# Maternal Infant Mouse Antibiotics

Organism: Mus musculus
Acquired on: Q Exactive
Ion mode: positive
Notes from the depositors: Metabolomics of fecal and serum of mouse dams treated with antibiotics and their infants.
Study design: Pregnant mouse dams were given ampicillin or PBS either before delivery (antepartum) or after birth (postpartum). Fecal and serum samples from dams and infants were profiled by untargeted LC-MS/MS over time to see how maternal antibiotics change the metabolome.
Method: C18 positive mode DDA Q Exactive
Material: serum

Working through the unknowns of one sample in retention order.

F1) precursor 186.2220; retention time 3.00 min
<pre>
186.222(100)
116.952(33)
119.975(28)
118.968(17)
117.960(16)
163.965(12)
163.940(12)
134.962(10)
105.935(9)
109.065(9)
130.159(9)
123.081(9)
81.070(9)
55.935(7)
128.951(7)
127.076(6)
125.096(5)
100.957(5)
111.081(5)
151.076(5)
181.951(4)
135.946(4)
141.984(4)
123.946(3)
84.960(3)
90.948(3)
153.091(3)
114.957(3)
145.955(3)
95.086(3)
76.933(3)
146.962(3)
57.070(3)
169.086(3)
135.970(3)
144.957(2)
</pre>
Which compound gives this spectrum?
Ion formula probably C12H28N+. Much of the strong signal is not assigned to this ion.

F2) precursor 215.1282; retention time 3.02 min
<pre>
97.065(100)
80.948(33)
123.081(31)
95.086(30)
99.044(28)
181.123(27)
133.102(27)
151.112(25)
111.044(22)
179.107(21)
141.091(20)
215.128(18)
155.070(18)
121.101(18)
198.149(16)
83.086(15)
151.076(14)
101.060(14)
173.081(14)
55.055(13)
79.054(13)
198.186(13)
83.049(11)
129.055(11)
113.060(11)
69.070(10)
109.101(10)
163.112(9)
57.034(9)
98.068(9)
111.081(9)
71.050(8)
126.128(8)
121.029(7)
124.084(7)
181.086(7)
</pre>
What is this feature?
Ion formula probably C11H19O4+. Estimated probability 0.56.
Annotated peaks: 215.128: precursor; 181.086: C10H13O3+ (loss of CH6O); 179.107: C11H15O2+ (loss of 2 H2O); 173.081: C8H13O4+ (loss of C3H6); 155.070: C8H11O3+ (loss of C3H8O); 151.112: C10H15O+ (loss of CH2O2 + H2O); 151.076: C9H11O2+ (loss of C2H8O2); 141.091: C8H13O2+ (loss of C3H6O2); 133.102: C10H13+ (loss of CH6O4); 129.055: C6H9O3+ (loss of C5H10O); 123.081: C8H11O+ (loss of C3H8O3); 121.101: C9H13+ (loss of C2H6O4); 113.060: C6H9O2+; 111.081: C7H11O+; 111.044: C6H7O2+; 109.101: C8H13+; 101.060: C5H9O2+; 99.044: C5H7O2+; 97.065: C6H9O+; 95.086: C7H11+; 83.086: C6H11+; 83.049: C5H7O+; 79.054: C6H7+; 71.050: C4H7O+; 69.070: C5H9+; 57.034: C3H5O+; 55.055: C4H7+

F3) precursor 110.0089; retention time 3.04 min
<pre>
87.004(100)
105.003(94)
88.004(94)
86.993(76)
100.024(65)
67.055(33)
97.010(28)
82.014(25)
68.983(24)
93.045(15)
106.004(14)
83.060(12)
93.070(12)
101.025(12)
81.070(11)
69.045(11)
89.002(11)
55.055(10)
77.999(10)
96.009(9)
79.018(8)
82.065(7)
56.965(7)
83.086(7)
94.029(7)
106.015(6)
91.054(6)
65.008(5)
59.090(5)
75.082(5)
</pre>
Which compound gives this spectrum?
Reads as magnesium adduct ion (MgC3H4NO2+). This scan alone may not settle the call. Estimated probability 0.87.

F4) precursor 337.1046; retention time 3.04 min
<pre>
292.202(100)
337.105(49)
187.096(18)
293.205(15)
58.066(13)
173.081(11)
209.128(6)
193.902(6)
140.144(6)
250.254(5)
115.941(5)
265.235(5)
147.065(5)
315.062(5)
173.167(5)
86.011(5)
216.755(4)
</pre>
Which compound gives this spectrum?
Ion formula probably C18H18NaO5+. This scan alone may not settle the call. Much of the strong signal is not assigned to this ion.

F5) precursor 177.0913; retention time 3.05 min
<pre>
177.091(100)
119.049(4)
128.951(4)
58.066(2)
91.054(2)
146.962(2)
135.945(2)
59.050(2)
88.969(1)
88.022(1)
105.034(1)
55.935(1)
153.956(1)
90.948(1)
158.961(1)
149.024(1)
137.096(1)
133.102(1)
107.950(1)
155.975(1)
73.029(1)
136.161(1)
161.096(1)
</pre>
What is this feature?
The ion is C11H13O2+. This scan alone may not settle the call.

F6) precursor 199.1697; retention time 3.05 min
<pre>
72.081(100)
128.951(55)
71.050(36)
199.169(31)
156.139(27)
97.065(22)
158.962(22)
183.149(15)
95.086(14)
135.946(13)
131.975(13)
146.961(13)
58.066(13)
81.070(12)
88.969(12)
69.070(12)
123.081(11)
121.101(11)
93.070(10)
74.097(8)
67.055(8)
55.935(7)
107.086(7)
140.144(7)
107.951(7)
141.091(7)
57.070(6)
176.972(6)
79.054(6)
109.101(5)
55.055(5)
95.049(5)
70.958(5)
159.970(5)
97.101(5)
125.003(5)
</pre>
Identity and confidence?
Ion formula probably C12H23O2+. Much of the strong signal is not assigned to this ion.

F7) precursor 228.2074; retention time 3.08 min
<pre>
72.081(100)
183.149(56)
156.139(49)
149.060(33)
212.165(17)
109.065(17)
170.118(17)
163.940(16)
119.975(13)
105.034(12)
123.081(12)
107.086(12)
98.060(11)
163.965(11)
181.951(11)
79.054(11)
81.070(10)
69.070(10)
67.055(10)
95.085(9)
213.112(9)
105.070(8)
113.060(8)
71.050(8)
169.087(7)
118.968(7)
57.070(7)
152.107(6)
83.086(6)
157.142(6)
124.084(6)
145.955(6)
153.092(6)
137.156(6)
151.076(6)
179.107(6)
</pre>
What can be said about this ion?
Ion formula probably C12H26N3O+. This scan alone may not settle the call. Estimated probability 0.90.
Annotated peaks: 183.149: C10H19N2O+ (loss of C2H7N); 156.139: C9H18NO+ (loss of C3H8N2); 123.081: C8H11O+; 109.065: C7H9O+; 107.086: C8H11+; 105.070: C8H9+; 105.034: C7H5O+; 98.060: C5H8NO+; 95.085: C7H11+; 83.086: C6H11+; 81.070: C6H9+; 79.054: C6H7+; 72.081: C4H10N+; 71.050: C4H7O+; 69.070: C5H9+; 67.055: C5H7+; 57.070: C4H9+

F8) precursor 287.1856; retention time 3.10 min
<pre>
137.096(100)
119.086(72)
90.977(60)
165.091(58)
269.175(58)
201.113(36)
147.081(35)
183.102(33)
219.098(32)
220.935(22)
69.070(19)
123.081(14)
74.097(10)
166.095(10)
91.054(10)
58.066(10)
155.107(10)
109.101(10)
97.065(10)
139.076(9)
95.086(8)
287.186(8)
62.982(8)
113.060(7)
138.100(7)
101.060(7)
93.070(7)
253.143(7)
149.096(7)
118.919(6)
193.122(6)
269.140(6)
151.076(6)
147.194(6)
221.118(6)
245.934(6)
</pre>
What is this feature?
Likely formula C15H26O5 ([M+H]+, ion C15H27O5+). Estimated probability 0.76.
Annotated peaks: 287.186: precursor; 269.175: C15H25O4+ (loss of H2O); 253.143: C14H21O4+ (loss of CH6O); 221.118: C13H17O3+ (loss of C2H10O2); 201.113: C10H17O4+ (loss of C5H10O); 193.122: C12H17O2+ (loss of C3H10O3); 183.102: C10H15O3+; 155.107: C9H15O2+; 151.076: C9H11O2+; 149.096: C10H13O+; 147.081: C10H11O+; 139.076: C8H11O2+; 137.096: C9H13O+; 123.081: C8H11O+; 119.086: C9H11+; 113.060: C6H9O2+; 109.101: C8H13+; 101.060: C5H9O2+; 97.065: C6H9O+; 95.086: C7H11+; 93.070: C7H9+; 91.054: C7H7+; 69.070: C5H9+

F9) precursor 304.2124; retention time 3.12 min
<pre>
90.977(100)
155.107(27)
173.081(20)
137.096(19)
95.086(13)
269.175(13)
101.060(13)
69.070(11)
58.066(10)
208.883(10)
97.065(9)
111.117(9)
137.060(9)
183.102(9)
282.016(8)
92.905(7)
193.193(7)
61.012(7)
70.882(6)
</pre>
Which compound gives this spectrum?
Ion formula probably C15H30NO5+. Another ion of the same compound would help confirm this. Estimated probability 0.79.
Annotated peaks: 269.175: C15H25O4+ (loss of H2O + NH3); 173.081: C8H13O4+; 155.107: C9H15O2+; 137.096: C9H13O+; 137.060: C8H9O2+; 111.117: C8H15+; 101.060: C5H9O2+; 97.065: C6H9O+; 95.086: C7H11+; 69.070: C5H9+

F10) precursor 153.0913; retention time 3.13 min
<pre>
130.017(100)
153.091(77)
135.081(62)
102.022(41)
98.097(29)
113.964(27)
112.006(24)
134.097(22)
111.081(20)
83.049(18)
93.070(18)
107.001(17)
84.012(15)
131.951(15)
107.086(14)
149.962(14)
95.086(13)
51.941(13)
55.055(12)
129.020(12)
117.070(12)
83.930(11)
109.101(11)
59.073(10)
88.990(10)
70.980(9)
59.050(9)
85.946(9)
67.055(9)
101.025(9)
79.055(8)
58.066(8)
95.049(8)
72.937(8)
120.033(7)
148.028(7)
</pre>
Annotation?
Likely formula C9H12O2 ([M+H]+, ion C9H13O2+).

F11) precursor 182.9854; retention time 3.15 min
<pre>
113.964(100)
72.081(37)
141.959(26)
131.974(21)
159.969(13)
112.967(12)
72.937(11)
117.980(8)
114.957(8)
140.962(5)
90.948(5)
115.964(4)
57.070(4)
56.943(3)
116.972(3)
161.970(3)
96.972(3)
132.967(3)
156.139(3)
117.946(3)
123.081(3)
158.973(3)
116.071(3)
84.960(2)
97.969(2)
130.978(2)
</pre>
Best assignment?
Reads as iron adduct ion (FeC5H7N2O2+). Estimated probability 0.82.

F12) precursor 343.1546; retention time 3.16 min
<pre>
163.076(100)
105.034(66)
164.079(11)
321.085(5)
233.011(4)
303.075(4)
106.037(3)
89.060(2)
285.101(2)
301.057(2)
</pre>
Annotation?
Tentatively Di(propylene glycol) dibenzoate, CC(COCC(C)OC(=O)c1ccccc1)OC(=O)c1ccccc1 (C20H22O5, [M+H]+). Likely class: Benzene and substituted derivatives. This scan alone may not settle the call. Estimated probability 0.52.
Possible structures for C20H22O5 [M+H]+ (probability): Di(propylene glycol) dibenzoate, CC(COCC(C)OC(=O)c1ccccc1)OC(=O)c1ccccc1 52%; 2-(2-benzoyloxypropoxy)propyl benzoate, CC(COC(=O)c1ccccc1)OCC(C)OC(=O)c1ccccc1 19%; 3-(3-benzoyloxypropoxy)propyl benzoate, O=C(OCCCOCCCOC(=O)c1ccccc1)c1ccccc1 8%; 1-(1-benzoyloxypropoxy)propyl benzoate, CCC(OC(=O)c1ccccc1)OC(CC)OC(=O)c1ccccc1 4%; 2-(1-benzoyloxypropan-2-yloxy)propyl benzoate, CC(COC(=O)c1ccccc1)OC(C)COC(=O)c1ccccc1 4%; something else 13%
Annotated peaks: 163.076: C10H11O2+; 105.034: C7H5O+

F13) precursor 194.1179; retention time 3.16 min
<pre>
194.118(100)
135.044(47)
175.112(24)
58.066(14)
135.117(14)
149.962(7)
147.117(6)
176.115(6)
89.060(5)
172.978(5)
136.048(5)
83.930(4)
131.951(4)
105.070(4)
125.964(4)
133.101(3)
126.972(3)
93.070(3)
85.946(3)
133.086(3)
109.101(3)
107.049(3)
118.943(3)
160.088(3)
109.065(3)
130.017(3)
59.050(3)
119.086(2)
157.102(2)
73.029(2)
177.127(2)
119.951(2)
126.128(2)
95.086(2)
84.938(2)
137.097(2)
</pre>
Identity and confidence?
Likely formula C11H15NO2 ([M+H]+, ion C11H16NO2+). Estimated probability 0.75.
Annotated peaks: 194.118: precursor; 135.117: C10H15+ (loss of CHNO2); 135.044: C8H7O2+ (loss of C3H9N); 133.101: C10H13+ (loss of CH3NO2); 119.086: C9H11+ (loss of C2H5NO2); 109.101: C8H13+ (loss of C3H3NO2); 109.065: C7H9O+ (loss of C4H7NO); 107.049: C7H7O+ (loss of C4H9NO); 105.070: C8H9+ (loss of C3H7NO2); 93.070: C7H9+; 73.029: C3H5O2+; 59.050: C3H7O+; 58.066: C3H8N+

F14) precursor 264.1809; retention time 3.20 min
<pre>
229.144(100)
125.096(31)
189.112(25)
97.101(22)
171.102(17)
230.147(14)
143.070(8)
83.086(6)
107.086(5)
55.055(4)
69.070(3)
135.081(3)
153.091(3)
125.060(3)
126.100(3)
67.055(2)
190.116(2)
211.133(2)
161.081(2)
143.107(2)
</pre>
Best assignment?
[M+NH4]+ of C12H22O5; a weak lead is 9-(3-hydroxypropoxy)-9-oxononanoic acid, O=C(O)CCCCCCCC(=O)OCCCO or something close to it. Estimated probability 0.52.
Possible structures for C12H22O5 [M+NH4]+ (probability): 9-(3-hydroxypropoxy)-9-oxononanoic acid, O=C(O)CCCCCCCC(=O)OCCCO 31%; 9-(2-hydroxypropoxy)-9-oxononanoic acid, CC(O)COC(=O)CCCCCCCC(=O)O 19%; something else 50%
Annotated peaks: 229.144: C12H21O4+ (loss of H2O + NH3); 189.112: C9H17O4+ (loss of C3H9NO); 171.102: C9H15O3+ (loss of C3H11NO2); 143.070: C7H11O3+; 125.096: C8H13O+; 107.086: C8H11+; 97.101: C7H13+; 83.086: C6H11+

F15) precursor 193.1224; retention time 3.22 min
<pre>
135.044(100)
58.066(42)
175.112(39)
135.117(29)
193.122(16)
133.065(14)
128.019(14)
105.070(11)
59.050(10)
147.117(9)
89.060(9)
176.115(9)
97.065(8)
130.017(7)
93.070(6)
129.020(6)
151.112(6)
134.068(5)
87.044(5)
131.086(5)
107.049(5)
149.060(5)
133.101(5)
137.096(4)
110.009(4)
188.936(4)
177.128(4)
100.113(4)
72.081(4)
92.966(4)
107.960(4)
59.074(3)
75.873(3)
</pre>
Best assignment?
Likely formula C12H16O2 ([M+H]+, ion C12H17O2+). Estimated probability 0.86.
Annotated peaks: 193.122: precursor; 175.112: C12H15O+ (loss of H2O); 151.112: C10H15O+ (loss of C2H2O); 149.060: C9H9O2+ (loss of C3H8); 147.117: C11H15+ (loss of CH2O2); 137.096: C9H13O+ (loss of C3H4O); 135.117: C10H15+ (loss of C2H2O2); 135.044: C8H7O2+ (loss of C4H10); 133.101: C10H13+ (loss of C2H4O2); 133.065: C9H9O+ (loss of C3H8O); 131.086: C10H11+ (loss of C2H6O2); 107.049: C7H7O+ (loss of C5H10O); 105.070: C8H9+ (loss of C4H8O2); 97.065: C6H9O+ (loss of C6H8O); 93.070: C7H9+; 87.044: C4H7O2+; 59.050: C3H7O+

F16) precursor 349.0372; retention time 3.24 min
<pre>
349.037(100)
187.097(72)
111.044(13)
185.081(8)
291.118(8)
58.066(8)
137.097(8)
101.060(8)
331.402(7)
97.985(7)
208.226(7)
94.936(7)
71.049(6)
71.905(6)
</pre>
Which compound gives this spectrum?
The ion is C12H14KN4O4S+. Another ion of the same compound would help confirm this.
